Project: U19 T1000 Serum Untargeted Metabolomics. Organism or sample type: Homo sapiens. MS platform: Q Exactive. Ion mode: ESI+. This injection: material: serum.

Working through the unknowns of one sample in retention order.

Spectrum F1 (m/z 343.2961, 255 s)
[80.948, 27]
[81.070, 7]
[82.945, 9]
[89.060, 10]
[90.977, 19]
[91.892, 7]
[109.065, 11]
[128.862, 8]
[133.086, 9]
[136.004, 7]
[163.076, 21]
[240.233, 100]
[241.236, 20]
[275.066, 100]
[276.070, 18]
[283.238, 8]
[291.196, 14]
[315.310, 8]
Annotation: Best ion formula, uncertain: C19H39N2O3+. Some main peaks are unassigned, so the spectrum may be mixed.

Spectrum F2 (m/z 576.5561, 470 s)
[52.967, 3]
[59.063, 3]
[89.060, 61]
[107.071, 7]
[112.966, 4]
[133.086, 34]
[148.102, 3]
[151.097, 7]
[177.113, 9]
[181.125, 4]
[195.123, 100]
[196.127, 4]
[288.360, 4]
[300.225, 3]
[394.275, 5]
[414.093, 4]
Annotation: Best ion formula, uncertain: C34H74NO5+.
Annotated peaks: 107.071 C4H11O3+ | 151.097 C6H15O4+ | 195.123 C8H19O5+
Candidates for C34H70O5 [M+NH4]+, with the chance of each: CCCCCCCCCCCCCCCCCCCCCCCCCCOCCOCCOCCOCCO (in silico) 0.19 | none of these 0.81

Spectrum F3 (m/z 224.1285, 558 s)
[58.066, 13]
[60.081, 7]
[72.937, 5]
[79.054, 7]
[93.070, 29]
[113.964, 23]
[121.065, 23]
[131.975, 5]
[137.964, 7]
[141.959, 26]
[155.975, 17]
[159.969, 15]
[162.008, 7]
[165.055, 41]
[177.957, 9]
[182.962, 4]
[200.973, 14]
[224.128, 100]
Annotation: Composition C12H18NO3+; not identified further.
